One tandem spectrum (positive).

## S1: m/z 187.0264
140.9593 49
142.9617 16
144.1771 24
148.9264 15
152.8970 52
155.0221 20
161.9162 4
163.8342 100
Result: Likely inorganic or metal-containing ion. It comes off at 167 s.

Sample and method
Source: Fungi
MS platform: amaZon X
Preparation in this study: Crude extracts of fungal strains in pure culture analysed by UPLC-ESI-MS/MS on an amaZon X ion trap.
Setting: root endosphere isolate
Material: crude extract of pure fungal culture
Method: UPLC-ESI-MS/MS, amaZon X
Title: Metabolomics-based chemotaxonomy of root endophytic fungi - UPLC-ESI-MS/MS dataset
